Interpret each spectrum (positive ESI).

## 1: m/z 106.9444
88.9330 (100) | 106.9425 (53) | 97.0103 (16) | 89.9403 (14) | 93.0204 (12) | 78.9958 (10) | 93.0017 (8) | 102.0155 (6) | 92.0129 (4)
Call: Likely inorganic or metal-containing ion. A better scan would help confirm this. (p = 0.70). Retention 74 s.

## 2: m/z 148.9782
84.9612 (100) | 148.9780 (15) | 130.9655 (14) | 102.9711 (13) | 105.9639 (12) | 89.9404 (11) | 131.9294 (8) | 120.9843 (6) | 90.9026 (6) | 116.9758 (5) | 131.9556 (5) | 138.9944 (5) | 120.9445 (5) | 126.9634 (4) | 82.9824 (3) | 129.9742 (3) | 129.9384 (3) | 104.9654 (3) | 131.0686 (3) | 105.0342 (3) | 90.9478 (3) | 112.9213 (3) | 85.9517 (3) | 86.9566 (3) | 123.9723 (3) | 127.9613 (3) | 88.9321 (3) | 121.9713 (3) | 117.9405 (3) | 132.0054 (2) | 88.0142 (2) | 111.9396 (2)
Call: Likely inorganic or metal-containing ion. (p = 0.80). Retention 74 s.

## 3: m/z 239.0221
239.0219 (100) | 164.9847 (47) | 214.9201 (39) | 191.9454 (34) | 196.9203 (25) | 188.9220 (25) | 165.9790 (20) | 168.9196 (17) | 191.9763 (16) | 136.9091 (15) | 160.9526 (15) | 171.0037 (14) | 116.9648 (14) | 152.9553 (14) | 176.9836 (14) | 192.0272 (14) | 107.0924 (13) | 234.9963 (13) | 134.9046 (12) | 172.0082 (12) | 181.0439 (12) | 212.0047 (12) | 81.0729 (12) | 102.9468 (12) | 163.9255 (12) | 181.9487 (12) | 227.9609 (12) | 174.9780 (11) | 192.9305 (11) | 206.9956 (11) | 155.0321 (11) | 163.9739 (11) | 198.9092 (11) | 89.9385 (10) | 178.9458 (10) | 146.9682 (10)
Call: Likely inorganic or metal-containing ion. (p = 0.65). Retention 75 s.

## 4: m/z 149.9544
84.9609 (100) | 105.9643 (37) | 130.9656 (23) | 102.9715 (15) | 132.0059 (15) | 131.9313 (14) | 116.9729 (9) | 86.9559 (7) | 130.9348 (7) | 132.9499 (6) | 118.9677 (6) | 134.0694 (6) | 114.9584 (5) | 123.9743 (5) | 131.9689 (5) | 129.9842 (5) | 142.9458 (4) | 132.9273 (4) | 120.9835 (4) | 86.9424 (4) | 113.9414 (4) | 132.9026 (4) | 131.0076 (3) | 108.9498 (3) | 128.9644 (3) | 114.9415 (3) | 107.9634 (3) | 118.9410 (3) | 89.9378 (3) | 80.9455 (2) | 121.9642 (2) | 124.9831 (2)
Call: Reads as iron adduct ion (FeCH6N2OS+). (p = 0.83). Retention 78 s.

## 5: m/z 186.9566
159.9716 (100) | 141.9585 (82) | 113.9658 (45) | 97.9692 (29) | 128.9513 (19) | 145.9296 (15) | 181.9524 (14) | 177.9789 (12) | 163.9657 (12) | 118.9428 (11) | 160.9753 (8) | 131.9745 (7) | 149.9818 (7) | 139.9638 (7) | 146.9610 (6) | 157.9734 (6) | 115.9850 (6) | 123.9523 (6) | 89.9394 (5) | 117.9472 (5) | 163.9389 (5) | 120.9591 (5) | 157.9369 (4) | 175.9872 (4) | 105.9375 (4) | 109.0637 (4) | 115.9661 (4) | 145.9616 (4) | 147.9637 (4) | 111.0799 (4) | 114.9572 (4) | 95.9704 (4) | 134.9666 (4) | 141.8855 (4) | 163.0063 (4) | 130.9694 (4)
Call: Likely inorganic or metal-containing ion. (p = 0.80). Retention 78 s.

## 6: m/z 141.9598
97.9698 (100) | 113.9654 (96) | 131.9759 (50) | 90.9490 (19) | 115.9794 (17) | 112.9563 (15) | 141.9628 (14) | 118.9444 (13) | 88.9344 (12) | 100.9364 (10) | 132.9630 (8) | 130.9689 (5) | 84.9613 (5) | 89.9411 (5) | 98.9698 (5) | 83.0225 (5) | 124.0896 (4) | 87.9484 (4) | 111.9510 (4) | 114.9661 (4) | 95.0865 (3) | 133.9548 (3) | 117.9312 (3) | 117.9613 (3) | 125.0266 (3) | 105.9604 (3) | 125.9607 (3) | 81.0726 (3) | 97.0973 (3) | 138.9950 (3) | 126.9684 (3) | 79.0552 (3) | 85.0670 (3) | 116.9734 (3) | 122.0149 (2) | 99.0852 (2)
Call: Likely inorganic or metal-containing ion. (p = 0.80). Retention 85 s.

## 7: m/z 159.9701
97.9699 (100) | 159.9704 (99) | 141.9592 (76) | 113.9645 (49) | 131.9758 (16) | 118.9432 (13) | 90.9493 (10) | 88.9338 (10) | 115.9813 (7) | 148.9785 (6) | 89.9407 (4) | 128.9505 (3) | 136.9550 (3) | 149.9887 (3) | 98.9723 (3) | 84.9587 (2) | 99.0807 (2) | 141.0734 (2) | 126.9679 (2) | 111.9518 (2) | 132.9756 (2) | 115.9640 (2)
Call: Likely inorganic or metal-containing ion. (p = 0.80). Retention 85 s.

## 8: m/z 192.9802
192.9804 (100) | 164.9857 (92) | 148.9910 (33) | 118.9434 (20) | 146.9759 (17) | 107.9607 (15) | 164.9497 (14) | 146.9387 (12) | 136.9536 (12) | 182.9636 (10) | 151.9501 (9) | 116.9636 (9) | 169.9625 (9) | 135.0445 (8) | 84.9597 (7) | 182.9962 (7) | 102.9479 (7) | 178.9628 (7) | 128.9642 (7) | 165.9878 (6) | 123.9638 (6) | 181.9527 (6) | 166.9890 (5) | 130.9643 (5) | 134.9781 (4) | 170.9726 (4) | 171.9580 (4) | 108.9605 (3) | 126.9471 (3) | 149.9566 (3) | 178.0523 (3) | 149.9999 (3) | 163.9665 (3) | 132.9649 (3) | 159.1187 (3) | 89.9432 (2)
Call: Likely metal adduct ion. (p = 0.60). Retention 87 s.

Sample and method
Instrument: maXis 4G
This injection: run type: blank
Project: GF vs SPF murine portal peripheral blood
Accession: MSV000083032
